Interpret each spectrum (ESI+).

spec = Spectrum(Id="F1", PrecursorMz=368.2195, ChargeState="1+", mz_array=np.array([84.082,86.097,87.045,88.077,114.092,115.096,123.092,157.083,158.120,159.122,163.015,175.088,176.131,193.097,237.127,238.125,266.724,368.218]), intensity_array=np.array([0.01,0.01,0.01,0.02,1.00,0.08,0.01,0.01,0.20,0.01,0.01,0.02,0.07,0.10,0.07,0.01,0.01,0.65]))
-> Low-mass fragments fit 158.120 C8H16NO2+. Tentative formulas, best first: C18H30N3O5+, score 0.31. Retention 105 s.

spec = Spectrum(Id="F2", PrecursorMz=358.1871, ChargeState="1+", mz_array=np.array([89.061,103.077,114.092,122.084,123.092,133.088,134.086,149.071,149.107,150.076,158.118,166.098,167.118,168.121,175.089,192.079,193.097,194.103,271.159,314.161,315.182,358.187]), intensity_array=np.array([0.04,0.03,0.10,0.10,0.63,0.03,0.05,0.42,0.15,0.03,0.05,0.26,1.00,0.12,0.08,0.03,0.20,0.03,0.03,0.13,0.13,0.19]), assignment=["","","C6H12NO+","","C7H11N2+","","","C8H9N2O+","C9H13N2+","","C8H16NO2+","C8H12N3O+","C9H15N2O+","","","","C10H13N2O2+","","","C16H20N5O2+ (loss of C2H4O)","C17H23N4O2+ (loss of HNCO)","C18H24N5O3+ precursor"])
-> C18H24N5O3+; most likely C18H23N5O3 as [M+H]+. No structure assigned. Retention 106 s.

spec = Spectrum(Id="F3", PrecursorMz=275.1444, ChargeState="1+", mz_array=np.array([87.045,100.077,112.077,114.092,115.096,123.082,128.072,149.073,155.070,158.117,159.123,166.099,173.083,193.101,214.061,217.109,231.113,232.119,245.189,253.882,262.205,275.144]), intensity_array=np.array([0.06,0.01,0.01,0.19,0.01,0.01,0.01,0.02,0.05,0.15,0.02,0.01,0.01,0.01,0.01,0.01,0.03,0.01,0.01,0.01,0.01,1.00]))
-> Low-mass fragments fit 87.045 C4H7O2+. Tentative formulas, best first: C12H23N2O3S+, score 0.14. Retention 107 s.

spec = Spectrum(Id="F4", PrecursorMz=280.1655, ChargeState="1+", mz_array=np.array([88.076,89.060,89.080,107.072,114.092,123.082,147.057,148.065,149.025,149.071,158.120,169.033,175.051,175.087,193.097,194.101,213.023,219.076,220.083,237.086,241.019,280.165]), intensity_array=np.array([1.00,0.15,0.05,0.15,0.21,0.06,0.05,0.04,0.05,0.07,0.12,0.03,0.08,0.24,0.78,0.11,0.03,0.48,0.04,0.19,0.03,0.18]), assignment=["C4H10NO+","","","C4H11O3+","C6H12NO+","C8H11O+","C8H7N2O+","","C8H5O3+","C8H9N2O+","C8H16NO2+","","","C10H11N2O+","C10H13N2O2+ (loss of C4H9NO)","","","","","","","C14H22N3O3+ precursor"])
-> Ion formula probably C14H22N3O3+. Retention 109 s.

spec = Spectrum(Id="F5", PrecursorMz=372.2596, ChargeState="1+", mz_array=np.array([87.045,89.060,90.064,107.071,114.092,123.093,133.086,134.091,140.068,149.071,155.072,158.120,167.120,177.112,178.117,221.142,239.150,283.178,327.166,327.201,328.205,372.265]), intensity_array=np.array([0.05,0.94,0.03,0.03,0.25,0.21,1.00,0.03,0.39,0.15,0.03,0.10,0.02,0.22,0.03,0.07,0.05,0.06,0.04,0.69,0.12,0.10]), assignment=["C4H7O2+","C4H9O2+","","","","","C6H13O3+","","","","","C8H16NO2+","","C8H17O4+","","","C10H23O6+","C12H27O7+ (loss of C4H11NO)","","C14H31O8+ (loss of C2H7N)","",""])
-> The ion is C16H38NO8+. Likely class: Organooxygen compounds. This scan alone may not settle the call. Retention 111 s.

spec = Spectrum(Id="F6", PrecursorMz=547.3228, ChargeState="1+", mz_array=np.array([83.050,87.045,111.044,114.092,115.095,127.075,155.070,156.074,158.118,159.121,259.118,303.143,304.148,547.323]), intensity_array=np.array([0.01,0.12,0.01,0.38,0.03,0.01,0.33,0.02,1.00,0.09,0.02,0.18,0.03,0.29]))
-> Low-mass fragments fit 87.045 C4H7O2+. Tentative formulas, best first: C30H47N2O5S+, score 0.10. Retention 113 s.

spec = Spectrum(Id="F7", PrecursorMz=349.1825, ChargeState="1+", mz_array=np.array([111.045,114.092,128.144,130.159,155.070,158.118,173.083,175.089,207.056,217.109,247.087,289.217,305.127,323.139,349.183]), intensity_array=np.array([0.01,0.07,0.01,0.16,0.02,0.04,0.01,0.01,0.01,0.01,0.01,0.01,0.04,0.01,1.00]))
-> Ion formula probably C14H30NaO8+. Another ion of the same compound would help confirm this. Retention 115 s.

spec = Spectrum(Id="F8", PrecursorMz=266.1884, ChargeState="1+", mz_array=np.array([75.100,77.024,83.050,83.086,100.076,103.077,114.092,133.088,147.057,149.073,155.070,158.118,159.123,167.082,175.050,175.087,192.077,193.097,194.103,199.096,209.078,266.187]), intensity_array=np.array([0.27,0.15,0.07,0.11,0.13,0.07,0.79,0.07,0.07,0.20,0.23,1.00,0.07,0.11,0.09,0.24,0.37,0.59,0.08,0.10,0.10,0.86]), assignment=["","","C5H7O+","C6H11+","C5H10NO+","C5H11O2+","C6H12NO+","","","C8H9N2O+","","C8H16NO2+","","C8H11N2O2+ (loss of C6H13N)","","","","C10H13N2O2+ (loss of C4H11N)","","","","C14H24N3O2+ precursor"])
-> The ion is C14H24N3O2+. This scan alone may not settle the call. Retention 116 s.

spec = Spectrum(Id="F9", PrecursorMz=222.1601, ChargeState="1+", mz_array=np.array([75.100,100.076,101.079,106.066,109.065,114.092,115.095,121.076,124.076,134.047,149.071,150.075,151.087,155.070,155.974,158.117,159.121,177.956,199.096,200.973,205.097,222.160]), intensity_array=np.array([0.41,0.63,0.03,0.02,0.01,0.31,0.02,0.06,0.04,0.02,0.61,0.06,0.04,0.04,0.02,0.11,0.01,0.01,0.09,0.01,0.01,1.00]), assignment=["","C5H10NO+","","","","C6H12NO+","","C7H9N2+","C7H10NO+ (loss of C5H10N2)","","C8H9N2O+ (loss of C4H11N)","","C8H11N2O+ (loss of C4H9N)","","","","","","","","","C12H20N3O+ precursor"])
-> C12H20N3O+; most likely C12H19N3O as [M+H]+. No structure assigned. Retention 117 s.
Ranked candidates for C12H19N3O [M+H]+: 3-(5-amino-2-methylphenyl)-1,1-diethylurea, CCN(CC)C(=O)Nc1cc(N)ccc1C (5%) | 3-(3-amino-4-methylphenyl)-1,1-diethylurea, CCN(CC)C(=O)Nc1ccc(C)c(N)c1 (5%) | 3-(3-amino-2-methylphenyl)-1,1-diethylurea, CCN(CC)C(=O)Nc1cccc(N)c1C (4%) | none of these (86%)

spec = Spectrum(Id="F10", PrecursorMz=280.1754, ChargeState="1+", mz_array=np.array([83.086,86.097,88.076,89.060,89.080,107.072,114.092,147.057,149.071,158.118,173.083,175.053,177.114,192.077,193.082,193.100,217.107,219.076,220.083,237.087,260.083,273.069]), intensity_array=np.array([0.16,0.10,1.00,0.28,0.16,0.15,0.40,0.07,0.07,0.30,0.06,0.11,0.05,0.14,0.06,0.21,0.09,0.57,0.06,0.36,0.05,0.07]), assignment=["C6H11+","","","C4H9O2+","","C4H11O3+","","","","C8H16NO2+","","","","","","","C10H17O5+ (loss of C2H9NO)","","","","",""])
-> Ion formula probably C12H26NO6+. This scan alone may not settle the call. Retention 117 s.

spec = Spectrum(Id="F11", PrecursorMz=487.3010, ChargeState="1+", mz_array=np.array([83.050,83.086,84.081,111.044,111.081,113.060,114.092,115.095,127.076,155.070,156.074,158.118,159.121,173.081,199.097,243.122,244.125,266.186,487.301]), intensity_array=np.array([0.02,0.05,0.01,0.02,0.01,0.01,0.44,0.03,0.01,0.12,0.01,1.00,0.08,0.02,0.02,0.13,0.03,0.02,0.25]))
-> Low-mass fragments fit 83.086 C6H11+. Tentative formulas, best first: C24H43N2O8+, score 0.20; C28H43N2O3S+, score 0.14. Retention 118 s.

spec = Spectrum(Id="F12", PrecursorMz=299.1593, ChargeState="1+", mz_array=np.array([89.060,106.065,107.071,108.068,114.092,123.092,124.095,135.055,149.071,149.107,151.087,152.080,158.118,175.087,176.090,193.097,194.101,211.107,214.059,237.123,238.126,299.160]), intensity_array=np.array([0.14,0.04,0.12,0.03,0.13,0.55,0.03,0.05,0.08,0.03,0.11,0.02,0.07,0.36,0.04,1.00,0.14,0.03,0.13,0.21,0.03,0.15]), assignment=["C4H9O2+","","C4H11O3+","","C6H12NO+","C7H11N2+","","C7H7N2O+","C8H9N2O+","","C8H11N2O+","","C8H16NO2+","","","C10H13N2O2+","","","","C12H17N2O3+ (loss of C2H6O2)","","C14H23N2O5+ precursor"])
-> Ion formula probably C14H23N2O5+. Retention 119 s.

spec = Spectrum(Id="F13", PrecursorMz=336.1429, ChargeState="1+", mz_array=np.array([100.078,114.092,123.093,145.075,149.072,158.120,188.082,193.097,214.058,215.064,219.079,231.116,240.068,250.891,289.217,316.772,319.116,320.123,336.143]), intensity_array=np.array([0.01,0.13,0.01,0.01,0.01,0.13,0.02,0.04,0.11,0.01,0.02,0.02,0.01,0.01,0.03,0.01,0.04,0.01,1.00]), assignment=["C5H10NO+","C6H12NO+","C7H11N2+","","C8H9N2O+","C8H16NO2+","C10H10N3O+","","C9H9N3NaO2+","","","","","","","","C16H16N4NaO2+ (loss of NH3)","","C16H19N5NaO2+ precursor"])
-> Ion formula probably C16H19N5NaO2+. This scan alone may not settle the call. Retention 120 s.

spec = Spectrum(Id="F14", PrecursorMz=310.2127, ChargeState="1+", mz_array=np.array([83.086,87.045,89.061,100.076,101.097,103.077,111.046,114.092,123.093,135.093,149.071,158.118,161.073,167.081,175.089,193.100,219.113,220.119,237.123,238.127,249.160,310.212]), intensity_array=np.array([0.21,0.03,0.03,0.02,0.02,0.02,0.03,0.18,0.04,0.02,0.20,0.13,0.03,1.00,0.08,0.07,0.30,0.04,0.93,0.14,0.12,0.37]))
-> Low-mass fragments fit 83.086 C6H11+. Tentative formulas, best first: C16H28N3O3+, score 0.36. Retention 122 s.

spec = Spectrum(Id="F15", PrecursorMz=371.2276, ChargeState="1+", mz_array=np.array([87.045,89.060,90.065,99.045,107.072,114.092,123.092,133.086,134.091,149.071,155.072,158.118,165.135,167.121,177.112,219.080,221.141,315.184,327.205,350.394,371.229]), intensity_array=np.array([0.06,1.00,0.05,0.04,0.02,0.16,0.20,0.54,0.04,0.11,0.02,0.13,0.01,0.02,0.12,0.01,0.02,0.01,0.01,0.01,0.06]), assignment=["C4H7O2+","C4H9O2+ (piece *CCOCCO)","","","","","","C6H13O3+ (piece *CCOCCOCCO)","","","","","","","C8H17O4+ (piece *CCOCCOCCOCCO)","","","","","","C16H35O9+ precursor"])
-> [M+H]+ of C16H34O9, probably Octaethylene glycol, OCCOCCOCCOCCOCCOCCOCCOCCO. Likely class: Organooxygen compounds. Retention 122 s.
Ranked candidates for C16H34O9 [M+H]+: Octaethylene glycol, OCCOCCOCCOCCOCCOCCOCCOCCO (88%) | none of these (12%)

spec = Spectrum(Id="F16", PrecursorMz=297.1908, ChargeState="1+", mz_array=np.array([89.060,90.063,103.076,104.079,107.071,114.092,123.092,133.086,147.102,149.071,151.087,155.070,173.081,175.086,177.112,192.077,193.097,219.076,236.103,237.123,255.134,261.133]), intensity_array=np.array([0.97,0.05,1.00,0.06,0.17,0.04,0.19,0.38,0.17,0.45,0.08,0.06,0.11,0.24,0.06,0.17,0.76,0.09,0.05,0.15,0.07,0.07]), assignment=["C4H9O2+","","C5H11O2+","","C4H11O3+","","","C6H13O3+","C7H15O3+","","","","","","C8H17O4+","","","","","","",""])
-> Tentatively hexaethylene glycol monomethyl ether, COCCOCCOCCOCCOCCOCCO or a related isomer (C13H28O7, [M+H]+). Retention 124 s.
Ranked candidates for C13H28O7 [M+H]+: hexaethylene glycol monomethyl ether, COCCOCCOCCOCCOCCOCCO (39%) | none of these (61%)

spec = Spectrum(Id="F17", PrecursorMz=388.2542, ChargeState="1+", mz_array=np.array([83.050,87.045,89.060,90.064,111.044,114.092,127.075,129.055,133.086,134.089,155.070,156.074,158.118,173.081,177.112,217.107,261.133,283.175,327.201,345.154,371.227,372.231]), intensity_array=np.array([0.04,0.04,1.00,0.05,0.11,0.04,0.04,0.04,0.67,0.06,0.71,0.05,0.04,0.22,0.18,0.12,0.03,0.03,0.03,0.03,0.20,0.04]), assignment=["","","C4H9O2+","","C6H7O2+","","","","C6H13O3+","","","","","","C8H17O4+","","","","","","C16H35O9+ (loss of NH3)",""])
-> Tentatively Octaethylene glycol, OCCOCCOCCOCCOCCOCCOCCOCCO (C16H34O9, [M+NH4]+). Likely class: Organooxygen compounds. Retention 124 s.
Ranked candidates for C16H34O9 [M+NH4]+: Octaethylene glycol, OCCOCCOCCOCCOCCOCCOCCOCCO (54%) | none of these (46%)

spec = Spectrum(Id="F18", PrecursorMz=433.2068, ChargeState="1+", mz_array=np.array([83.050,83.086,89.024,101.060,111.044,112.048,113.060,127.075,129.055,137.060,155.070,156.074,173.081,174.084,199.096,217.107,218.110,261.133,345.155,389.180,390.184,433.207]), intensity_array=np.array([0.07,0.02,0.01,0.02,0.16,0.01,0.02,0.05,0.04,0.01,1.00,0.10,0.22,0.02,0.02,0.15,0.02,0.02,0.02,0.08,0.02,0.29]), assignment=["C5H7O+","","","","C6H7O2+","","","C7H11O2+","C6H9O3+","","","","","","","C10H17O5+","","","","C18H29O9+ (loss of C2H4O)","","C20H33O10+ precursor"])
-> Tentatively 1,4,7,14,17,20-hexaoxacyclohexacosane-8,13,21,26-tetrone, O=C1CCCCC(=O)OCCOCCOC(=O)CCCCC(=O)OCCOCCO1 (C20H32O10, [M+H]+). Likely class: Carboxylic acids and derivatives. Retention 126 s.
Ranked candidates for C20H32O10 [M+H]+: 1,4,7,14,17,20-hexaoxacyclohexacosane-8,13,21,26-tetrone, O=C1CCCCC(=O)OCCOCCOC(=O)CCCCC(=O)OCCOCCO1 (67%) | none of these (33%)

spec = Spectrum(Id="F19", PrecursorMz=279.1438, ChargeState="1+", mz_array=np.array([83.050,85.065,89.060,99.044,101.060,107.071,111.044,112.048,114.092,127.075,129.055,155.070,156.074,158.117,173.081,174.084,199.096,217.107,218.110,219.076,261.133,262.137]), intensity_array=np.array([0.08,0.02,0.05,0.02,0.09,0.02,0.29,0.02,0.03,0.04,0.12,0.78,0.08,0.02,1.00,0.11,0.04,0.32,0.05,0.03,0.38,0.07]), assignment=["C5H7O+","","C4H9O2+","","C5H9O2+","","C6H7O2+","","","","C6H9O3+","","","","","","","C10H17O5+ (loss of C2H6O2)","","","C12H21O6+ (loss of H2O)",""])
-> Tentatively O=C(CCCCC(=O)OCCOCCO)OCCO or a related isomer (C12H22O7, [M+H]+). Likely class: Fatty Acyls. Retention 126 s.
Ranked candidates for C12H22O7 [M+H]+: O=C(CCCCC(=O)OCCOCCO)OCCO (27%) | 6-[2-[2-(2-hydroxyethoxy)ethoxy]ethoxy]-6-oxohexanoic acid, O=C(O)CCCCC(=O)OCCOCCOCCO (3%) | none of these (70%)

spec = Spectrum(Id="F20", PrecursorMz=271.1549, ChargeState="1+", mz_array=np.array([106.066,108.069,114.092,119.003,123.092,124.076,124.095,149.071,156.175,158.117,163.028,181.041,186.224,192.913,197.081,256.144,271.155]), intensity_array=np.array([0.06,0.06,0.12,0.02,1.00,0.06,0.08,0.08,0.02,0.04,0.08,0.03,0.02,0.01,0.02,0.05,0.08]), assignment=["C7H8N+","","C6H12NO+","","C7H11N2+","C7H10NO+","","C8H9N2O+","","","","","","","","","C15H19N4O+ precursor"])
-> Ion formula probably C15H19N4O+. Retention 126 s.
Ranked candidates for C15H18N4O [M+H]+: 1,3-bis(5-amino-2-methylphenyl)urea, Cc1ccc(N)cc1NC(=O)Nc1cc(N)ccc1C (23%) | 1,3-bis(3-amino-4-methylphenyl)urea, Cc1ccc(NC(=O)Nc2ccc(C)c(N)c2)cc1N (7%) | none of these (70%)

spec = Spectrum(Id="F21", PrecursorMz=358.1867, ChargeState="1+", mz_array=np.array([89.060,103.076,106.065,114.092,122.084,123.092,124.097,149.071,149.107,150.074,158.118,166.097,167.118,168.121,175.087,192.079,193.097,194.101,314.161,315.182,316.191,358.187]), intensity_array=np.array([0.04,0.04,0.04,0.09,0.13,0.45,0.02,0.41,0.14,0.04,0.08,0.23,1.00,0.11,0.09,0.02,0.19,0.03,0.07,0.07,0.02,0.13]), assignment=["","","","C6H12NO+","","C7H11N2+","","C8H9N2O+","C9H13N2+","","C8H16NO2+","C8H12N3O+","C9H15N2O+","","C10H11N2O+","","C10H13N2O2+","","C16H20N5O2+ (loss of C2H4O)","C17H23N4O2+ (loss of HNCO)","","C18H24N5O3+ precursor"])
-> C18H24N5O3+; most likely C18H23N5O3 as [M+H]+. No structure assigned. Retention 127 s.

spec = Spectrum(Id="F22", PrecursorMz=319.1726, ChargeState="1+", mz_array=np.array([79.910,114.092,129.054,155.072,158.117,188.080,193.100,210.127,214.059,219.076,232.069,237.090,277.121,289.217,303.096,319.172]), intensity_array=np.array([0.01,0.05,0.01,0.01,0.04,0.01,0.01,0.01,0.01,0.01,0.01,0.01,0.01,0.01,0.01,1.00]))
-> Ion formula probably C13H28NaO7+. Another ion of the same compound would help confirm this. Retention 128 s.

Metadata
Species: Homo sapiens
Instrument: Q Exactive
Study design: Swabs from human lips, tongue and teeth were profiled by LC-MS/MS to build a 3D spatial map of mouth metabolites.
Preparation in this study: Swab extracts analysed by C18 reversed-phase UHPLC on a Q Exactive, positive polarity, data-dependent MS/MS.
Material: mouth swab
Method: C18 RP-UHPLC, Q Exactive, positive mode
Project: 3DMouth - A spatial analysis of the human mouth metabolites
Keywords: Human, Swab, Mouth, Teeth
